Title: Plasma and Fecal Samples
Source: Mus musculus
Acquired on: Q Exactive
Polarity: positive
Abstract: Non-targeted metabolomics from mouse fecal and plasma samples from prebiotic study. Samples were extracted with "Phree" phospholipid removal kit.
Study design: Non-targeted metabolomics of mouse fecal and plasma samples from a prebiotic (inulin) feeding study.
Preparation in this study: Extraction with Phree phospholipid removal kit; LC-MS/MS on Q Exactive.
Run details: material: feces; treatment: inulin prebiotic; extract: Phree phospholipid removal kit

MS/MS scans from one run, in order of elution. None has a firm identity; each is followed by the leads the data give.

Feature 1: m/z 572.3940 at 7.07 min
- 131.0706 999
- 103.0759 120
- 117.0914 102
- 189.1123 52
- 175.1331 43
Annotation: Tentative formulas, best first: C34H54NO6+ 0.74; C27H59NO9P+ 0.14. Under C34H54NO6+: fragment formulas: 189.1123 C9H17O4+, 175.1331 C9H19O3+, 131.0706 C6H11O3+, 117.0914 C6H13O2+, 103.0759 C5H11O2+.

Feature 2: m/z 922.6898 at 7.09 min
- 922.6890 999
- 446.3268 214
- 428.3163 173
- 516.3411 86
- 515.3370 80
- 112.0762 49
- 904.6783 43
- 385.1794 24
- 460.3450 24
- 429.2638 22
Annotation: Precursor loses H2O to 904.6783. By mass alone: 112.0762 C6H10NO+.

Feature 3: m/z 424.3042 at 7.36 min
- 371.2587 999 C24H35O3+ loss of 2 H2O + NH3
- 353.2479 499 C24H33O2+ loss of H9NO3
- 335.2373 204 C24H31O+ loss of H11NO4
- 389.2690 202 C24H37O4+ loss of H2O + NH3
- 137.0600 96 C8H9O2+
- 345.2429 87 C22H33O3+ loss of C2H9NO2
- 163.0756 43 C10H11O2+
- 363.2530 33
- 211.1487 32
- 159.1171 31
Annotation: Likely 3-Dehydrocholic acid, CC(CCC(=O)O)C1CCC2C3C(O)CC4CC(=O)CCC4(C)C3CC(O)C12C or a close isomer (C24H38O5, [M+NH4]+). Class: Steroids and steroid derivatives. A better scan would help confirm this. Estimated probability 0.72.
Possible structures for C24H38O5 [M+NH4]+ (probability): 3-Dehydrocholic acid, CC(CCC(=O)O)C1CCC2C3C(O)CC4CC(=O)CCC4(C)C3CC(O)C12C: 0.43; 6alpha,7alpha-Dihydroxy-3-oxo-5beta-cholan-24-oic Acid, CC(CCC(=O)O)C1CCC2C3C(O)C(O)C4CC(=O)CCC4(C)C3CCC12C: 0.05; 6beta,12alpha-Dihydroxy-3-oxo-5beta-cholan-24-oic Acid, CC(CCC(=O)O)C1CCC2C3CC(O)C4CC(=O)CCC4(C)C3CC(O)C12C: 0.04; CC(CCC(=O)O)C1CCC2C3CCC4CC(O)CC(=O)C4(C)C3CC(O)C12C: 0.04; something else: 0.44

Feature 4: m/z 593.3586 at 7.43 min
- 392.3073 999 C28H40O+•
- 391.3045 724
- 301.1075 636 C17H17O5+
- 202.1441 541 C10H20NO3+
- 188.0711 521 C11H10NO2+
- 503.4130 448
- 203.1475 420
- 205.0977 296 C11H13N2O2+
- 390.3002 289 C24H40NO3+
- 575.3233 231 C35H45NO6+•
Annotation: Tentative composition C35H49N2O6+. Estimated probability 0.57.

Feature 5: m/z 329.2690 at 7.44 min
- 279.2321 999 C18H31O2+ loss of CH6O2
- 95.0861 461 C7H11+
- 81.0706 432 C6H9+
- 109.1016 320 C8H13+
- 261.2215 309 C18H29O+ loss of CH8O3
- 123.1172 179 C9H15+
- 135.1171 161 C10H15+
- 121.1015 157 C9H13+
- 297.2427 139 C18H33O3+ loss of CH4O
- 243.2109 136 C18H27+ loss of CH10O4
Annotation: A weak lead: FA 18:1;O2 methyl ester, C19H36O4, [M+H]+. Estimated probability 0.68.

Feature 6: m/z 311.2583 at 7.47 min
- 293.2116 999
- 95.0862 830 C7H11+
- 81.0706 800 C6H9+
- 275.2007 634
- 109.1017 575 C8H13+
- 279.2318 433 C18H31O2+ loss of CH4O
- 93.0705 419 C7H9+
- 99.0810 399 C6H11O+
- 147.1172 399 C11H15+
- 121.1016 391 C9H13+
Annotation: Composition C19H35O3+; not identified further. Estimated probability 1.00.

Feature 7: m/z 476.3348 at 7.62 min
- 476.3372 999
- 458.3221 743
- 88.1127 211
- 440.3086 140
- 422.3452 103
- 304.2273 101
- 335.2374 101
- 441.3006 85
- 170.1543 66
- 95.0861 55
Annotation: Composition C28H46NO5+; not identified further. A better scan would help confirm this.

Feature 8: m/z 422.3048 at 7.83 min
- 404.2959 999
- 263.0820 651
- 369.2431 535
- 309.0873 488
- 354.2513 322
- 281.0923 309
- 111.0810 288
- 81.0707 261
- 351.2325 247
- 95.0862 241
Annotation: Precursor loses H2O to 404.2959. By mass alone: 111.0810 C7H11O+, 95.0862 C7H11+, 81.0707 C6H9+.
